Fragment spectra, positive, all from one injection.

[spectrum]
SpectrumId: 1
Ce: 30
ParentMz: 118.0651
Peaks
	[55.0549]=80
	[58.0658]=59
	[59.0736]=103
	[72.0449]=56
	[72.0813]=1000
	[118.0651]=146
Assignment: Ion formula C8H8N+; adduct and structure open. The spectrum may be mixed. tR 5.7 min.

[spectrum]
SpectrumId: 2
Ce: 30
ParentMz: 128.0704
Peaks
	[55.0185]=67 C3H3O+
	[55.0549]=126 C4H7+
	[57.0342]=50 C3H5O+
	[57.0454]=183
	[57.0706]=57 C4H9+
	[69.0340]=38 C4H5O+
	[69.0704]=162 C5H9+
	[71.0497]=94 C4H7O+
	[73.0652]=56 C4H9O+
	[81.0339]=67 C5H5O+
	[82.0655]=828 C5H8N+
	[83.0497]=73 C5H7O+
	[83.0608]=274
	[83.0859]=79
	[84.0448]=316 C4H6NO+
	[84.0811]=51 C5H10N+
	[86.0604]=92 C4H8NO+
	[86.0969]=114
	[87.0444]=41 C4H7O2+
	[99.0443]=48 C5H7O2+
	[100.0759]=237 C5H10NO+
	[109.0286]=107
	[109.0399]=51
	[110.0238]=214
	[110.0601]=181 C6H8NO+
	[111.0440]=45 C6H7O2+
	[111.1168]=45
	[128.0705]=1000 precursor
Assignment: Ion formula probably C6H10NO2+. (p = 0.81). tR 5.7 min.

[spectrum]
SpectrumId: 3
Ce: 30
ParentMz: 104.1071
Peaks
	[53.0393]=113 C4H5+
	[58.0658]=502 C3H8N+
	[60.0814]=126 C3H10N+
	[86.0604]=31
	[87.0444]=82
	[95.0494]=232
	[96.0527]=37
	[102.0465]=30
	[104.1070]=1000 precursor
Assignment: [M]+ of C5H14NO; a weak lead is Choline, C[N+](C)(C)CCO or something close to it. (p = 0.64) The spectrum may be mixed. tR 5.7 min.
Candidates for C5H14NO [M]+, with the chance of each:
Choline, C[N+](C)(C)CCO 28%
something else 72%

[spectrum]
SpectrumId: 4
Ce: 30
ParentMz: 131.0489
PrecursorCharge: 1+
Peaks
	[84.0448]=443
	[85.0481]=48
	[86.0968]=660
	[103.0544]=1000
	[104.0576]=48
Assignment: Mass differences fit CO to 103.0544. Low-mass fragments fit 103.0544 C8H7+. tR 5.7 min.

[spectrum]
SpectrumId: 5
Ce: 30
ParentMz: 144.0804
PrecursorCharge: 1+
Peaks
	[69.0340]=68
	[70.0657]=78
	[71.0497]=89
	[84.0447]=43
	[84.9600]=53
	[98.0602]=509
	[98.0966]=91
	[99.0442]=443
	[103.0544]=1000 C8H7+
	[104.0575]=48
	[120.0236]=73
	[125.0232]=78
	[127.0388]=98
Assignment: Ion formula probably C10H10N+. Possibly formed in the source. (p = 0.77). tR 5.7 min.

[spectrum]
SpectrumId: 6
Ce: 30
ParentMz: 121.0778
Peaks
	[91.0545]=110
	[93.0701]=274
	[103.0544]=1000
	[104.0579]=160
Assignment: Low-mass fragments fit 93.0701 C7H9+, 91.0545 C7H7+. The spectrum may be mixed. tR 5.7 min.

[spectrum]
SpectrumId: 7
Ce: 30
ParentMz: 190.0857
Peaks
	[69.0704]=267 C5H9+
	[76.0398]=357 C2H6NO2+
	[79.0546]=64 C6H7+
	[97.0650]=77 C6H9O+
	[103.0544]=613 C8H7+
	[107.0493]=658 C7H7O+
	[115.0754]=65
	[131.0490]=720 C9H7O+
	[144.0806]=114 C10H10N+
	[149.0231]=1000
	[149.0593]=177 C9H9O2+
	[150.0263]=59
	[172.0965]=193
	[190.0858]=144 precursor
Assignment: Ion formula C11H12NO2+; adduct and structure open. (p = 0.96) The spectrum may be mixed. tR 5.7 min.

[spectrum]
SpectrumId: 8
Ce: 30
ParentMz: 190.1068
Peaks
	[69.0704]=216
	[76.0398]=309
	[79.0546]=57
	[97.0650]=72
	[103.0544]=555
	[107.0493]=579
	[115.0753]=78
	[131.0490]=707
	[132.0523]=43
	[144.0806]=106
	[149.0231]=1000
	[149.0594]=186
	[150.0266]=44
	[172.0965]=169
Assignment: Ion formula C8H16NO4+; adduct and structure open. Much of the strong signal is not assigned to this ion. The spectrum may be mixed. tR 5.7 min.

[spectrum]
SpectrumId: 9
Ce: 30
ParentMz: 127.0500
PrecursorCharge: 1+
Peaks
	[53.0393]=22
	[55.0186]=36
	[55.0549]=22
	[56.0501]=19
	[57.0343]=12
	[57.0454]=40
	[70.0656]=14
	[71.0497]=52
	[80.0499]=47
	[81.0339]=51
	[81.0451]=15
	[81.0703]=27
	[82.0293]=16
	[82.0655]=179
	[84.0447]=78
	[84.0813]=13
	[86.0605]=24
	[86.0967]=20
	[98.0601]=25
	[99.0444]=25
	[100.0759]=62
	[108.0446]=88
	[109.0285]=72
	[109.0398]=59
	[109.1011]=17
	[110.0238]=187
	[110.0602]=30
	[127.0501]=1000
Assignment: C5H7N2O2+; most likely C5H6N2O2 as [M+H]+. No structure assigned. tR 5.8 min.

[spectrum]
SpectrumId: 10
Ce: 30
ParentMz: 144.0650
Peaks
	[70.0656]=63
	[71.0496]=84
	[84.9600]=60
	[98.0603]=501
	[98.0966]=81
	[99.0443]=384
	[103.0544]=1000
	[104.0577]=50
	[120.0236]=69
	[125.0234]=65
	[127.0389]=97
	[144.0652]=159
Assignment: Ion formula C6H10NO3+; adduct and structure open. Possibly formed in the source. The spectrum may be mixed. tR 5.8 min.

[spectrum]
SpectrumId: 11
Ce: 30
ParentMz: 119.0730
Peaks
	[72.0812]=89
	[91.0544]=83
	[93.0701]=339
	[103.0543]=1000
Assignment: Low-mass fragments fit 103.0543 C8H7+, 91.0544 C7H7+. tR 5.8 min.

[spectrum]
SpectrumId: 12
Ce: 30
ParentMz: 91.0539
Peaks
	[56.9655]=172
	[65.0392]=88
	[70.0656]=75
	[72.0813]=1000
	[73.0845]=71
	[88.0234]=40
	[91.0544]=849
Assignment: Ion formula C7H7+; adduct and structure open. Possibly formed in the source. tR 5.8 min.

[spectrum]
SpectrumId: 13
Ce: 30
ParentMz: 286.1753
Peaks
	[60.0814]=225 C3H10N+
	[88.0396]=42 C3H6NO2+
	[112.0506]=264 C4H6N3O+
	[150.0786]=50
	[152.0704]=63 C8H10NO2+
	[154.0609]=435 C6H8N3O2+
	[154.0735]=261 C7H10N2O2+•
	[167.0813]=87 C8H11N2O2+
	[168.0891]=114 C8H12N2O2+•
	[180.1016]=78 C10H14NO2+
	[183.0285]=156
	[209.0918]=111 C10H13N2O3+
	[227.1022]=1000 C10H15N2O4+
	[228.1058]=52
	[286.1758]=317 precursor
Assignment: Ion formula probably C13H24N3O4+. This spectrum alone may not be enough to confirm it. (p = 0.78). tR 5.8 min.
Candidates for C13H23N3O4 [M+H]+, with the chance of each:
Ala-Val-Pro, CC(N)C(=O)NC(C(=O)N1CCCC1C(=O)O)C(C)C 37%
Val-Ala-Pro, CC(NC(=O)C(N)C(C)C)C(=O)N1CCCC1C(=O)O 3%
CC(C)CC(N)C(=O)NCC(=O)N1CCCC1C(=O)O 3%
something else 57%

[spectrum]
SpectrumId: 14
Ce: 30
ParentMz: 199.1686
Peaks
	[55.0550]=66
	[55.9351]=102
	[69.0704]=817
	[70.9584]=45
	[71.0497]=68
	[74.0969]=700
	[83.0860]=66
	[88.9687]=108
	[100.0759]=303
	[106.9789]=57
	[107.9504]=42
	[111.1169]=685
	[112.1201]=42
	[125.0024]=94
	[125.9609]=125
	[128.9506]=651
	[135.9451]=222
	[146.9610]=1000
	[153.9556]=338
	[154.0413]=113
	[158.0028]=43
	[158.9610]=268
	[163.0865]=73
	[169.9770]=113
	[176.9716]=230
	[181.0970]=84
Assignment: Ion formula C12H23O2+; adduct and structure open. Much of the strong signal is not assigned to this ion. tR 5.8 min.

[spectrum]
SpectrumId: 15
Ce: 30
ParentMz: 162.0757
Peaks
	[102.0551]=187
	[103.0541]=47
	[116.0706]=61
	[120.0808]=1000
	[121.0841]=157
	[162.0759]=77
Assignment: C6H12NO4+; most likely C6H11NO4 as [M+H]+. No structure assigned. Much of the strong signal is not assigned to this ion. tR 5.8 min.

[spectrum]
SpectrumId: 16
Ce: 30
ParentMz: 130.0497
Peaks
	[84.0448]=1000 C4H6NO+
	[84.0812]=50
	[103.0544]=691
	[130.0498]=211 precursor
Assignment: [M+H]+ of C5H7NO3; best candidate, uncertain: Pyroglutamic acid, O=C1CCC(C(=O)O)N1. Likely class: Carboxylic acids and derivatives. (p = 0.68). tR 5.8 min.
Candidates, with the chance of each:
Pyroglutamic acid, O=C1CCC(C(=O)O)N1 as [M+H]+ 68%
glutamic acid, NC(CCC(=O)O)C(=O)O as [M+H-H2O]+ 9%
something else 23%

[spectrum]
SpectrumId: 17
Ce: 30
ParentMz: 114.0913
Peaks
	[55.0550]=31 C4H7+
	[59.0498]=106 C3H7O+
	[68.0500]=290 C4H6N+
	[69.0340]=58 C4H5O+
	[69.0704]=171 C5H9+
	[70.0293]=378 C3H4NO+
	[70.0656]=118 C4H8N+
	[71.0295]=81
	[71.0862]=29 C5H11+
	[72.0449]=69 C3H6NO+
	[72.0813]=59 C4H10N+
	[72.9376]=118
	[73.0404]=30
	[73.0472]=69
	[73.0653]=30 C4H9O+
	[79.0546]=41 C6H7+
	[86.0604]=137 C4H8NO+
	[86.0716]=84
	[87.0444]=202
	[90.9479]=86
	[91.0577]=415
	[95.0241]=30
	[96.0083]=223
	[96.0447]=59
	[96.0810]=45 C6H10N+
	[97.0285]=32
	[108.9583]=36
	[114.0913]=1000 precursor
Assignment: C6H12NO+; most likely C6H11NO as [M+H]+. No structure assigned. (p = 0.77) The spectrum may be mixed. tR 5.8 min.
Candidates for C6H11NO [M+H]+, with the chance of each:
Caprolactam, OC1=NCCCCC1 36%
2-hydroxyhexanenitrile, CCCCC(O)C#N 4%
something else 60%

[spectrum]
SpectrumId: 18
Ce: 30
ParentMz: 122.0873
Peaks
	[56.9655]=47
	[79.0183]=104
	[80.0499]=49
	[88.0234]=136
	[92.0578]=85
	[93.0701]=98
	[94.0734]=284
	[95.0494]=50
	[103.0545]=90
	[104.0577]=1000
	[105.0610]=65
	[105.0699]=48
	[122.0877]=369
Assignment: Ion formula C8H10N+; adduct and structure open. The selected precursor is its M+2 isotope peak. tR 5.8 min.

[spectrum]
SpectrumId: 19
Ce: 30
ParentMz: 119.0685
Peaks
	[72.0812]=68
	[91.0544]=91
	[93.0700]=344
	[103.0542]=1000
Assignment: Ion formula probably C8H8N+. The selected precursor is its M+1 isotope peak. The spectrum may be mixed. tR 5.8 min.

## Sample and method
Organism: Mus musculus
Acquired on: Thermo Q Exactive Orbitrap
Strain: C57BL/6
Time: day 21 after surgery
Method: positive mode
Treatment: unilateral ischemia-reperfusion (UIR)
Material: kidney
Run details: surgery: UIR
Study: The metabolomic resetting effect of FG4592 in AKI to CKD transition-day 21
